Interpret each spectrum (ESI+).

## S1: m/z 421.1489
106.0050/10; 121.0283/31 (C7H5O2+); 135.0807/10 (C9H11O+); 149.0240/7 (C8H5O3+); 151.0389/10 (C8H7O3+); 161.0594/8 (C10H9O2+); 163.0758/7 (C10H11O2+); 177.0183/6 (C9H5O4+); 195.0284/100 (C9H7O5+); 309.0768/8
Call: Ion C21H25O9+, likely [M+H]+ of C21H24O9; structure open. Estimated probability 0.73.

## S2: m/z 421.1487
106.0050/13; 121.0284/36 (C7H5O2+); 135.0804/11 (C9H11O+); 149.0231/7 (C8H5O3+); 151.0388/11 (C8H7O3+); 161.0602/11 (C10H9O2+); 195.0284/100 (C9H7O5+); 197.0442/8 (C9H9O5+); 220.0305/10; 279.1010/7 (C18H15O3+)
Call: Ion C21H25O9+, likely [M+H]+ of C21H24O9; structure open. Estimated probability 0.72.

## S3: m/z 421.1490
95.0489/8 (C6H7O+); 106.0046/22; 121.0282/28 (C7H5O2+); 135.0800/12 (C9H11O+); 149.0227/10 (C8H5O3+); 151.0387/10 (C8H7O3+); 177.0189/7 (C9H5O4+); 195.0288/100 (C9H7O5+); 197.0443/6 (C9H9O5+); 316.2298/6
Call: Ion C21H25O9+, likely [M+H]+ of C21H24O9; structure open. Estimated probability 0.72.

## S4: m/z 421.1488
106.0049/14; 121.0282/28 (C7H5O2+); 149.0227/11 (C8H5O3+); 177.0183/10 (C9H5O4+); 195.0287/100 (C9H7O5+); 197.0437/12 (C9H9O5+); 309.0723/8; 345.9008/7; 350.9652/7
Call: Ion C21H25O9+, likely [M+H]+ of C21H24O9; structure open. Estimated probability 0.71.

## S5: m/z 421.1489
106.0051/26; 121.0287/30 (C7H5O2+); 135.0804/16 (C9H11O+); 149.0236/14 (C8H5O3+); 151.0390/18 (C8H7O3+); 161.0600/6 (C10H9O2+); 163.0748/7 (C10H11O2+); 195.0286/100 (C9H7O5+); 197.0444/7 (C9H9O5+); 235.0755/6
Call: Ion C21H25O9+, likely [M+H]+ of C21H24O9; structure open. Estimated probability 0.72.

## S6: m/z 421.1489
151.0387/17 (C8H7O3+); 161.0596/6 (C10H9O2+); 163.0757/5 (C10H11O2+); 177.0186/8 (C9H5O4+); 179.0336/17 (C9H7O4+); 189.0913/7 (C12H13O2+); 191.0705/6 (C11H11O3+); 195.0285/100 (C9H7O5+); 197.0438/23 (C9H9O5+); 220.0296/7
Call: Ion C21H25O9+, likely [M+H]+ of C21H24O9; structure open. Estimated probability 0.81.

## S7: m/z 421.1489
106.0051/19; 121.0281/55 (C7H5O2+); 125.0049/8; 135.0805/17 (C9H11O+); 161.0949/8; 195.0282/100 (C9H7O5+); 305.2451/8
Call: Ion C21H25O9+, likely [M+H]+ of C21H24O9; structure open. Estimated probability 0.71.

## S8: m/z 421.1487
106.0052/21; 121.0284/40 (C7H5O2+); 131.0491/6 (C9H7O+); 135.0805/9 (C9H11O+); 149.0236/6 (C8H5O3+); 161.0600/7 (C10H9O2+); 177.0187/7 (C9H5O4+); 179.0343/6 (C9H7O4+); 195.0287/100 (C9H7O5+); 220.0162/6
Call: Ion C21H25O9+, likely [M+H]+ of C21H24O9; structure open. Estimated probability 0.71.

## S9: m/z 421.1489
151.0386/14 (C8H7O3+); 163.0755/7 (C10H11O2+); 177.0184/8 (C9H5O4+); 179.0336/13 (C9H7O4+); 189.0910/17 (C12H13O2+); 191.0693/5 (C11H11O3+); 195.0285/100 (C9H7O5+); 197.0443/20 (C9H9O5+); 220.0271/6; 339.0860/7 (C19H15O6+)
Call: Ion C21H25O9+, likely [M+H]+ of C21H24O9; structure open. Estimated probability 0.80.

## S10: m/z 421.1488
151.0391/15 (C8H7O3+); 161.0602/6 (C10H9O2+); 177.0181/6 (C9H5O4+); 179.0335/12 (C9H7O4+); 189.0913/6 (C12H13O2+); 191.0701/5 (C11H11O3+); 195.0286/100 (C9H7O5+); 197.0445/18 (C9H9O5+); 216.9319/13; 339.0846/7
Call: Ion C21H25O9+, likely [M+H]+ of C21H24O9; structure open. Estimated probability 0.80.

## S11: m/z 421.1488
151.0391/13 (C8H7O3+); 169.8020/5; 179.0341/9 (C9H7O4+); 191.0700/7 (C11H11O3+); 195.0288/100 (C9H7O5+); 197.0445/22 (C9H9O5+); 220.0204/8; 231.2366/6; 337.1060/5 (C20H17O5+); 339.0861/9 (C19H15O6+)
Call: Ion C21H25O9+, likely [M+H]+ of C21H24O9; structure open. Estimated probability 0.79.

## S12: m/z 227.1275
67.0542/50 (C5H7+); 71.0491/29 (C4H7O+); 79.0540/100 (C6H7+); 91.0542/46 (C7H7+); 107.0488/53 (C7H7O+); 117.0694/29 (C9H9+); 133.0724/28; 158.9539/48; 209.9817/30; 220.0204/41
Call: Ion C12H19O4+, likely [M+H]+ of C12H18O4; structure open. This scan alone may not settle the call. Estimated probability 0.86.

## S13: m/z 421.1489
95.0488/5 (C6H7O+); 106.0051/22; 121.0282/36 (C7H5O2+); 135.0805/15 (C9H11O+); 149.0231/7 (C8H5O3+); 151.0389/8 (C8H7O3+); 161.0600/7 (C10H9O2+); 163.0754/7 (C10H11O2+); 195.0286/100 (C9H7O5+); 197.0438/5 (C9H9O5+)
Call: Ion C21H25O9+, likely [M+H]+ of C21H24O9; structure open. Estimated probability 0.72.

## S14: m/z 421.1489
106.0048/26; 121.0285/42 (C7H5O2+); 135.0805/8 (C9H11O+); 149.0232/10 (C8H5O3+); 151.0390/8 (C8H7O3+); 161.0602/8 (C10H9O2+); 163.0749/5 (C10H11O2+); 195.0287/100 (C9H7O5+); 197.0441/8 (C9H9O5+); 220.0076/6
Call: Ion C21H25O9+, likely [M+H]+ of C21H24O9; structure open. Estimated probability 0.72.

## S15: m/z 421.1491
95.0971/5; 151.0386/23 (C8H7O3+); 161.0600/5 (C10H9O2+); 163.0751/5 (C10H11O2+); 177.0177/6 (C9H5O4+); 179.0340/17 (C9H7O4+); 189.0909/5 (C12H13O2+); 191.0693/6 (C11H11O3+); 195.0288/100 (C9H7O5+); 197.0439/25 (C9H9O5+)
Call: Ion C21H25O9+, likely [M+H]+ of C21H24O9; structure open. Estimated probability 0.81.

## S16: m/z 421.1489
95.0491/8 (C6H7O+); 106.0049/18; 121.0286/35 (C7H5O2+); 135.0803/10 (C9H11O+); 149.0235/9 (C8H5O3+); 151.0387/9 (C8H7O3+); 161.0597/9 (C10H9O2+); 163.0760/6 (C10H11O2+); 195.0287/100 (C9H7O5+); 197.0448/7 (C9H9O5+)
Call: Ion C21H25O9+, likely [M+H]+ of C21H24O9; structure open. Estimated probability 0.73.

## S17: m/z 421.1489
95.0496/16 (C6H7O+); 106.0050/28; 121.0284/43 (C7H5O2+); 135.0805/18 (C9H11O+); 149.0235/10 (C8H5O3+); 151.0384/12 (C8H7O3+); 161.0599/7 (C10H9O2+); 163.0758/9 (C10H11O2+); 177.0176/9 (C9H5O4+); 195.0287/100 (C9H7O5+)
Call: Ion C21H25O9+, likely [M+H]+ of C21H24O9; structure open. Estimated probability 0.73.

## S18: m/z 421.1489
130.1032/5; 151.0389/23 (C8H7O3+); 163.0742/6; 177.0183/6 (C9H5O4+); 179.0330/9 (C9H7O4+); 191.0696/8 (C11H11O3+); 195.0287/100 (C9H7O5+); 197.0441/26 (C9H9O5+); 208.1677/5; 339.0854/6 (C19H15O6+)
Call: Ion C21H25O9+, likely [M+H]+ of C21H24O9; structure open. Estimated probability 0.81.

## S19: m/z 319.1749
67.0544/14 (C5H7+); 109.1011/100 (C8H13+); 137.0961/20 (C9H13O+); 212.8862/3; 216.8932/7; 216.9167/7
Call: Best ion formula, uncertain: C15H27O7+. Estimated probability 0.68.

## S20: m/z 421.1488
151.0386/21 (C8H7O3+); 161.0591/6 (C10H9O2+); 163.0744/6 (C10H11O2+); 177.0182/7 (C9H5O4+); 179.0340/6 (C9H7O4+); 189.0898/10; 195.0285/100 (C9H7O5+); 197.0438/25 (C9H9O5+); 220.0218/9; 339.0840/6
Call: Ion C21H25O9+, likely [M+H]+ of C21H24O9; structure open. Estimated probability 0.80.

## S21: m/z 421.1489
95.0492/9 (C6H7O+); 106.0050/21; 121.0282/39 (C7H5O2+); 135.0799/9 (C9H11O+); 149.0233/10 (C8H5O3+); 151.0388/9 (C8H7O3+); 177.0180/11 (C9H5O4+); 195.0290/100 (C9H7O5+); 220.0303/9; 309.0784/6
Call: Ion C21H25O9+, likely [M+H]+ of C21H24O9; structure open. Estimated probability 0.72.

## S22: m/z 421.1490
51.0223/5 (C4H3+); 83.0168/6; 151.0390/13 (C8H7O3+); 179.0339/8 (C9H7O4+); 191.0700/9 (C11H11O3+); 195.0287/100 (C9H7O5+); 197.0445/14 (C9H9O5+); 225.2871/6; 339.0861/8 (C19H15O6+)
Call: Ion C21H25O9+, likely [M+H]+ of C21H24O9; structure open. Estimated probability 0.80.

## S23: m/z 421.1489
151.0387/24 (C8H7O3+); 161.0586/5; 177.0181/8 (C9H5O4+); 179.0337/15 (C9H7O4+); 189.0909/6 (C12H13O2+); 191.0702/6 (C11H11O3+); 195.0286/100 (C9H7O5+); 197.0438/24 (C9H9O5+); 220.0207/6; 339.0836/5
Call: Ion C21H25O9+, likely [M+H]+ of C21H24O9; structure open. Estimated probability 0.81.

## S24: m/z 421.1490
151.0384/19 (C8H7O3+); 163.0746/5 (C10H11O2+); 177.0182/15 (C9H5O4+); 179.0336/16 (C9H7O4+); 181.0499/6 (C9H9O4+); 189.0908/14 (C12H13O2+); 191.0702/11 (C11H11O3+); 195.0285/100 (C9H7O5+); 197.0442/22 (C9H9O5+); 339.0856/14 (C19H15O6+)
Call: Ion C21H25O9+, likely [M+H]+ of C21H24O9; structure open. Estimated probability 0.80.

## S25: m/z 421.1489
151.0392/12 (C8H7O3+); 161.0965/5 (C11H13O+); 177.0185/11 (C9H5O4+); 179.0340/18 (C9H7O4+); 189.0911/6 (C12H13O2+); 191.0702/13 (C11H11O3+); 195.0286/100 (C9H7O5+); 197.0440/22 (C9H9O5+); 309.0745/6; 339.0869/12 (C19H15O6+)
Call: Ion C21H25O9+, likely [M+H]+ of C21H24O9; structure open. Estimated probability 0.80.

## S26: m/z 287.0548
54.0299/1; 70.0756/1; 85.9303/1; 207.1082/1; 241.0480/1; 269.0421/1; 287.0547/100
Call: Best ion formula, uncertain: C15H11O6+.

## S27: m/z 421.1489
151.0390/21 (C8H7O3+); 161.0597/9 (C10H9O2+); 177.0181/5 (C9H5O4+); 179.0337/11 (C9H7O4+); 189.0906/11 (C12H13O2+); 191.0702/16 (C11H11O3+); 195.0285/100 (C9H7O5+); 197.0440/21 (C9H9O5+); 309.0775/5; 339.0846/11
Call: Ion C21H25O9+, likely [M+H]+ of C21H24O9; structure open. Estimated probability 0.80.

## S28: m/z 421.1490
151.0388/19 (C8H7O3+); 163.0749/6 (C10H11O2+); 177.0186/11 (C9H5O4+); 179.0336/15 (C9H7O4+); 189.0910/12 (C12H13O2+); 191.0703/13 (C11H11O3+); 195.0285/100 (C9H7O5+); 197.0449/26 (C9H9O5+); 309.0764/5 (C18H13O5+); 339.0833/4
Call: Ion C21H25O9+, likely [M+H]+ of C21H24O9; structure open. Estimated probability 0.81.

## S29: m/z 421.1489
151.0391/20 (C8H7O3+); 161.0599/6 (C10H9O2+); 179.0338/19 (C9H7O4+); 189.0903/7 (C12H13O2+); 191.0700/7 (C11H11O3+); 195.0285/100 (C9H7O5+); 197.0444/18 (C9H9O5+); 220.0280/8; 319.0262/6; 339.0860/11 (C19H15O6+)
Call: Ion C21H25O9+, likely [M+H]+ of C21H24O9; structure open. Estimated probability 0.80.

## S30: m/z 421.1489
57.9540/5; 106.0047/28; 121.0282/43 (C7H5O2+); 135.0807/9 (C9H11O+); 146.8920/6; 149.0237/10 (C8H5O3+); 161.0608/7; 195.0284/100 (C9H7O5+)
Call: Ion C21H25O9+, likely [M+H]+ of C21H24O9; structure open. Estimated probability 0.72.

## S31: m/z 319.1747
67.0543/10 (C5H7+); 81.0701/4 (C6H9+); 109.1010/100 (C8H13+); 137.0959/15 (C9H13O+); 206.0580/4; 216.9056/20
Call: Best ion formula, uncertain: C15H27O7+. Estimated probability 0.68.

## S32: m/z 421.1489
79.8772/5; 151.0388/23 (C8H7O3+); 163.0761/7 (C10H11O2+); 177.0170/7; 179.0338/26 (C9H7O4+); 189.0905/10 (C12H13O2+); 191.0695/10 (C11H11O3+); 195.0287/100 (C9H7O5+); 197.0439/12 (C9H9O5+); 220.0215/6
Call: Ion C21H25O9+, likely [M+H]+ of C21H24O9; structure open. Estimated probability 0.81.

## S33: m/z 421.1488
151.0387/19 (C8H7O3+); 161.0602/5 (C10H9O2+); 177.0176/6 (C9H5O4+); 179.0330/7 (C9H7O4+); 189.0899/6; 191.0707/6 (C11H11O3+); 195.0287/100 (C9H7O5+); 197.0448/24 (C9H9O5+); 281.0817/6; 339.0858/9 (C19H15O6+)
Call: Ion C21H25O9+, likely [M+H]+ of C21H24O9; structure open. Estimated probability 0.80.

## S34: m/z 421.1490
151.0390/18 (C8H7O3+); 161.0602/8 (C10H9O2+); 177.0177/7 (C9H5O4+); 177.0911/6 (C11H13O2+); 179.0339/20 (C9H7O4+); 191.0703/10 (C11H11O3+); 195.0285/100 (C9H7O5+); 197.0444/36 (C9H9O5+); 339.0845/10; 367.1161/5
Call: Ion C21H25O9+, likely [M+H]+ of C21H24O9; structure open. Estimated probability 0.81.
